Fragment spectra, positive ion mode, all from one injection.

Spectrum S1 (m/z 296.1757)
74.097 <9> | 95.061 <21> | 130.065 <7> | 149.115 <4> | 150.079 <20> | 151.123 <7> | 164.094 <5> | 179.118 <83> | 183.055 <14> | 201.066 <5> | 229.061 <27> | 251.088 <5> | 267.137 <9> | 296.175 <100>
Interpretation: Ion C18H22N3O+, likely [M+H]+ of C18H21N3O; structure open. Retention time: 253 s.
Candidates for C18H21N3O [M+H]+, with the chance of each: CCC(C)c1nc(C)c(Cc2c[nH]c3ccccc23)[nH]c1=O (in silico) 0.13 | something else 0.87
Peak formulas, by exact mass: 74.097 C4H12N+ | 95.061 C5H7N2+ | 130.065 C9H8N+ | 150.079 C8H10N2O+• | 151.123 C9H15N2+ | 179.118 C10H15N2O+ | 183.055 C11H7N2O+ | 267.137 C16H17N3O+• | 296.175 C18H22N3O+ precursor

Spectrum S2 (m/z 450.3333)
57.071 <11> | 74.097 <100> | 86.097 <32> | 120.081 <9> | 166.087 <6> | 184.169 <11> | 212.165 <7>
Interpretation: Tentative formulas, best first: C25H44N3O4+ (66% of fragment height). The first would be C25H43N3O4 as [M+H]+. If C25H44N3O4+: fragments: 212.165 C12H22NO2+, 184.169 C11H22NO+, 166.087 C9H12NO2+, 120.081 C8H10N+, 86.097 C5H12N+, 74.097 C4H12N+, 57.071 C4H9+. Retention time: 253 s.

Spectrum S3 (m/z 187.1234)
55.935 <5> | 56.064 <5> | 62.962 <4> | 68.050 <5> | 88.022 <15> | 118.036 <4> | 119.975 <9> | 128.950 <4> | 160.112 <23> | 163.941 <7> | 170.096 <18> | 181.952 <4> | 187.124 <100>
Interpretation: Ion formula probably C12H15N2+. Retention time: 254 s.

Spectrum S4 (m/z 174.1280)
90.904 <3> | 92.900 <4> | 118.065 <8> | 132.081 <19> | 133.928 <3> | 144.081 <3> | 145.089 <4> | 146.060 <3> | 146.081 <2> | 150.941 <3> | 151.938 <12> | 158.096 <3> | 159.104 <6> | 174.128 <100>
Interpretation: [M+H]+ of C12H15N, probably 2,2,4-Trimethyl-1,2-dihydroquinoline, CC1=CC(C)(C)Nc2ccccc21. Retention time: 259 s.
Candidates for C12H15N [M+H]+, with the chance of each: 2,2,4-Trimethyl-1,2-dihydroquinoline, CC1=CC(C)(C)Nc2ccccc21 0.81 | something else 0.19
Peak formulas, by exact mass: 118.065 C8H8N+ loss of C4H8 | 132.081 C9H10N+ loss of C3H6 | 144.081 C10H10N+ loss of C2H6 | 145.089 C10H11N+• | 158.096 C11H12N+ loss of CH4 | 159.104 C11H13N+• | 174.128 C12H16N+ precursor

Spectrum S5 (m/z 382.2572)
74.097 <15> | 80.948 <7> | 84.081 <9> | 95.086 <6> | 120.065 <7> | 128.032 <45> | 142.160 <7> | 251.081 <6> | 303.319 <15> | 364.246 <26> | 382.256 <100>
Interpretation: Ion formula probably C19H37NNaO5+. Retention time: 259 s.
Candidates for C19H37NO5 [M+Na]+, with the chance of each: 3-hydroxyhexadecanoyl serine, CCCCCCCCCCCCCC(O)CC(=O)NC(CO)C(=O)O (in silico) 0.15 | something else 0.85
Peak formulas, by exact mass: 74.097 C4H12N+ | 84.081 C5H10N+ | 95.086 C7H11+ | 120.065 C4H10NO3+ | 128.032 C3H7NNaO3+ | 142.160 C9H20N+ | 364.246 C19H35NNaO4+ loss of H2O | 382.256 C19H37NNaO5+ precursor

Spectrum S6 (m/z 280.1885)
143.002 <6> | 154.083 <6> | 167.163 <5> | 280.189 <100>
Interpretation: Ion formula C14H27NNaO3+; adduct and structure open. This ion alone may not settle the call. Retention time: 261 s.

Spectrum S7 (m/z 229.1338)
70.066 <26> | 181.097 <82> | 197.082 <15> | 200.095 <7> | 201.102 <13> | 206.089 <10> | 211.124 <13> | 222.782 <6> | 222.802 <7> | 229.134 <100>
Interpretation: Ion formula C14H17N2O+; adduct and structure open. This scan alone may not settle the call. Retention time: 262 s.

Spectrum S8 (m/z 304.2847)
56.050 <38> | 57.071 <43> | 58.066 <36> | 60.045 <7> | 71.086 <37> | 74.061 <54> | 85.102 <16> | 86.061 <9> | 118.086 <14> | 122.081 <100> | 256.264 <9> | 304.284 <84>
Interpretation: [M+H]+ of C17H37NO3; a weak lead is N,N-bis(2-hydroxyethyl)tridecan-1-amine oxide, CCCCCCCCCCCCC[N+]([O-])(CCO)CCO or something close to it. Retention time: 262 s.
Candidates for C17H37NO3 [M+H]+, with the chance of each: N,N-bis(2-hydroxyethyl)tridecan-1-amine oxide, CCCCCCCCCCCCC[N+]([O-])(CCO)CCO 0.52 | CCCCCCCCCCCC(C)[N+]([O-])(CCO)CCO (in silico) 0.03 | something else 0.45
Peak formulas, by exact mass: 56.050 C3H6N+ | 57.071 C4H9+ | 58.066 C3H8N+ | 60.045 C2H6NO+ | 71.086 C5H11+ | 74.061 C3H8NO+ | 85.102 C6H13+ | 86.061 C4H8NO+ | 118.086 C5H12NO2+ | 122.081 C4H12NO3+ | 256.264 C16H34NO+ loss of CH4O2 | 304.284 C17H38NO3+ precursor

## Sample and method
Organism or sample type: Bacillus subtilis
Study design: Bacillus subtilis was exposed to the antibiotics sulfamethoxazole and sulfadimethoxine and the pesticide asulam to look for biotransformation products. Chemical proportionality analysis was used to link parent compounds to their metabolites. Controls without xenobiotic were run alongside.
Treatment: sulfamethoxazole
Title: ChemProp2-Xenobiotic Metabolism
